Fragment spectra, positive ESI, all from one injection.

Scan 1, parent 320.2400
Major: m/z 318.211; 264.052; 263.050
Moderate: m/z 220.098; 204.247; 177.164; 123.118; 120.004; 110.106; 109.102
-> Low-mass fragments fit 123.118 C9H15+, 109.102 C8H13+. It comes off at 33.5 min.

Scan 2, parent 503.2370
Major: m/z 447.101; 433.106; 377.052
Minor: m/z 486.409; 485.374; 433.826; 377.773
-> Tentative composition C25H35N4O5S+. Some main peaks are unassigned, so the spectrum may be mixed. It comes off at 29.9 min.

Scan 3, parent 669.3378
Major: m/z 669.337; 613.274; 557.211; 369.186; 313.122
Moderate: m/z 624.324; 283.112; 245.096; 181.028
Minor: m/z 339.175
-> Losses from the precursor: C4H8 to 613.274. Candidate ion formulas, none certain: C41H46N2NaO5+ (score 0.12, explains 100%). It comes off at 35.7 min.

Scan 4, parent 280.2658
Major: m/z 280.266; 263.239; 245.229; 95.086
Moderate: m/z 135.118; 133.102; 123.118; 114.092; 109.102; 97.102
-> Likely formula C18H33NO ([M+H]+, ion C18H34NO+). Confidence 0.87. It comes off at 30.5 min.
Peaks:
- 280.266: precursor
- 263.239: C18H31O+ (loss of NH3)
- 245.229: C18H29+ (loss of H2O + NH3)
- 135.118: C10H15+
- 133.102: C10H13+
- 123.118: C9H15+
- 114.092: C6H12NO+
- 109.102: C8H13+
- 97.102: C7H13+
- 95.086: C7H11+

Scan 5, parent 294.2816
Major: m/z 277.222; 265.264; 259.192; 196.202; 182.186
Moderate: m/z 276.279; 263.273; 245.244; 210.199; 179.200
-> Unknown. It comes off at 31.5 min.

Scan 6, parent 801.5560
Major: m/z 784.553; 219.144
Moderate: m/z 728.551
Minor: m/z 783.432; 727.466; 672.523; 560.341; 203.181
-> Tentative composition C48H73N4O6+. This ion alone may not settle the call. It comes off at 32.6 min.

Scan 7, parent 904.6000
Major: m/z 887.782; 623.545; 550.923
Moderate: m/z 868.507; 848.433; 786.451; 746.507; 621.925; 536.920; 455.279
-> A weak lead: PI 38:4, C47H83O13P, [M+NH4]+. It comes off at 34.0 min.

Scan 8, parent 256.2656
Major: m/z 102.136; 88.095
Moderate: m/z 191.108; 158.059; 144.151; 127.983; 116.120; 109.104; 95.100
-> Tentative composition C16H34NO+. It comes off at 31.4 min.

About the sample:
Organism: Mus musculus
Mass spectrometer: LTQ Orbitrap Velos
Preparation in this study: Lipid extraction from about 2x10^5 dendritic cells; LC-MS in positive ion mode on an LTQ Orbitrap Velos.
Treatment: West Nile virus wild type (WNV-NY)
Time: 24 h
Material: dendritic cells
Method: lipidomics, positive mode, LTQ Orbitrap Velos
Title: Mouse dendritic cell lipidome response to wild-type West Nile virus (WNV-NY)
